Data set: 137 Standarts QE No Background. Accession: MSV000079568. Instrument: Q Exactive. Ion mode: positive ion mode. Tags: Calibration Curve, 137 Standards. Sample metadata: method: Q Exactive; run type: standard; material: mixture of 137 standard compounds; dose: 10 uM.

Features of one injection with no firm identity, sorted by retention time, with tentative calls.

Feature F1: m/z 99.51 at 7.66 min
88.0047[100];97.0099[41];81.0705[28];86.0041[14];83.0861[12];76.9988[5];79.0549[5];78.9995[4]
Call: No confident formula. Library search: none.

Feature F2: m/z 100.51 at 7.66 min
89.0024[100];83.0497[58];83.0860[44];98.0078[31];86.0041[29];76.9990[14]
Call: No confident formula. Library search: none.

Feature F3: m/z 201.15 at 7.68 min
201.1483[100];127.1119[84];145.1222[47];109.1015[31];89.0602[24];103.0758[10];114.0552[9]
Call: Low-mass fragments fit 109.1015 C8H13+, 103.0758 C5H11O2+, 89.0602 C4H9O2+. Possible markers: 89.0602 (polyethylene glycol unit). No confident formula. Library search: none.

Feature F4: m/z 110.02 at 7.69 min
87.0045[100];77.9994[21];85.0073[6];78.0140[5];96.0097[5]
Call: Reads as magnesium adduct ion (MgC2H4N3O+). This scan alone may not settle the call. Confidence 0.90.

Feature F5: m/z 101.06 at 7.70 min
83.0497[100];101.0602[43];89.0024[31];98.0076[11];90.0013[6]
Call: Low-mass fragments fit 83.0497 C5H7O+. No confident formula. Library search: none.

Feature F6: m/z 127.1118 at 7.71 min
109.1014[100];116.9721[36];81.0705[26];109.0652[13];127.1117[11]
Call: Low-mass fragments fit 109.1014 C8H13+, 81.0705 C6H9+. No confident formula. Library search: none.

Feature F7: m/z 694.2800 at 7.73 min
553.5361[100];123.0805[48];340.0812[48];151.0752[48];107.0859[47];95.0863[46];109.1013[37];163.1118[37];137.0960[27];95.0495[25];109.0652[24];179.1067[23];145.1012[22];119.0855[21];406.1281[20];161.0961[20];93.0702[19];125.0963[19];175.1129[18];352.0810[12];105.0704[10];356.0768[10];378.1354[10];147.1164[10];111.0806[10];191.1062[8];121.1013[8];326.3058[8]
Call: Low-mass fragments fit 147.1164 C11H15+, 145.1012 C11H13+, 121.1013 C9H13+, 119.0855 C9H11+, 109.1013 C8H13+, 109.0652 C7H9O+, 107.0859 C8H11+, 105.0704 C8H9+, 95.0863 C7H11+, 95.0495 C6H7O+, 93.0702 C7H9+. No confident formula. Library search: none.

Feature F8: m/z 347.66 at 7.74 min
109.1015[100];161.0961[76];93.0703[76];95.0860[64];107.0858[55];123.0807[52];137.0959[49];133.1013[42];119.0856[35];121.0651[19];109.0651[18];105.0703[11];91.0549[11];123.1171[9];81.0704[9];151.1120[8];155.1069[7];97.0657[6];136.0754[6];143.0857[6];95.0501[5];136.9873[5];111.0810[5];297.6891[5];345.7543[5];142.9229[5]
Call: Low-mass fragments fit 143.0857 C11H11+, 133.1013 C10H13+, 123.1171 C9H15+, 123.0807 C8H11O+, 121.0651 C8H9O+, 119.0856 C9H11+, 109.1015 C8H13+, 109.0651 C7H9O+, 107.0858 C8H11+, 105.0703 C8H9+, 97.0657 C6H9O+, 95.0860 C7H11+, 95.0501 C6H7O+, 93.0703 C7H9+, 91.0549 C7H7+, 81.0704 C6H9+. No confident formula. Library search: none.

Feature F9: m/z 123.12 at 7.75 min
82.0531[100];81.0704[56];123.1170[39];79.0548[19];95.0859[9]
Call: No confident formula. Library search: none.

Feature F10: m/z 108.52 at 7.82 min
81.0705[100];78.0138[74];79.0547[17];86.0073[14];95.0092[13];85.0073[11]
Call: No confident formula. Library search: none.

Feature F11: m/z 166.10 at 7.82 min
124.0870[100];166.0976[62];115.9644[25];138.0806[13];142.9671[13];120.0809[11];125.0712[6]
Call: No confident formula. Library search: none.

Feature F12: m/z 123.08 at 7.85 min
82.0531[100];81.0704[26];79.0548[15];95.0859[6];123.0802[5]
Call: Low-mass fragments fit 95.0859 C7H11+, 81.0704 C6H9+, 79.0548 C6H7+. No confident formula. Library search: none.

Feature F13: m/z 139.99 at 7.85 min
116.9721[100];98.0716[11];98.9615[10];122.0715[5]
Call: Likely inorganic or metal-containing ion. This scan alone may not settle the call. Confidence 0.73.

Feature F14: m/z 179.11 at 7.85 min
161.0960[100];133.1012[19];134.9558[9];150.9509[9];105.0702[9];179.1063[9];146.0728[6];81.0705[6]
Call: No confident formula. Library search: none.

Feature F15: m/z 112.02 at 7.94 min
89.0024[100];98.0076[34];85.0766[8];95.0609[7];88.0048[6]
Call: No confident formula. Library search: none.

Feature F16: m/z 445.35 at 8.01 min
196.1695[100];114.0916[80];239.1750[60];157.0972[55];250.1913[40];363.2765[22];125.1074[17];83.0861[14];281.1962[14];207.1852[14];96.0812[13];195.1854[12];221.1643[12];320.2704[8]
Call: Low-mass fragments fit 125.1074 C7H13N2+, 114.0916 C6H12NO+, 96.0812 C6H10N+, 83.0861 C6H11+. No confident formula. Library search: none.

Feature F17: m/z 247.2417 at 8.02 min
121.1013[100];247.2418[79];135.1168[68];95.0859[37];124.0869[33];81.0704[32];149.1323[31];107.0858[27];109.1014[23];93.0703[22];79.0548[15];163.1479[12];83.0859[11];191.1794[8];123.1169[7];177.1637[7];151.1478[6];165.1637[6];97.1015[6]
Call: Low-mass fragments fit 165.1637 C12H21+, 163.1479 C12H19+, 151.1478 C11H19+, 149.1323 C11H17+, 135.1168 C10H15+, 123.1169 C9H15+, 121.1013 C9H13+, 109.1014 C8H13+, 107.0858 C8H11+, 97.1015 C7H13+, 95.0859 C7H11+, 93.0703 C7H9+, 83.0859 C6H11+, 81.0704 C6H9+, 79.0548 C6H7+. No confident formula. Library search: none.

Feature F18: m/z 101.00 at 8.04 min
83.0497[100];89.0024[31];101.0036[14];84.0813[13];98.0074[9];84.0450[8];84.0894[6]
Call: No confident formula. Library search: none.

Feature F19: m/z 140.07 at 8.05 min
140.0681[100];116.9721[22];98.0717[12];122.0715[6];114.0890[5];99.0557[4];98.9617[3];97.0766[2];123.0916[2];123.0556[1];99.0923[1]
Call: Low-mass fragments fit 99.0557 C4H7N2O+. No confident formula. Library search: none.
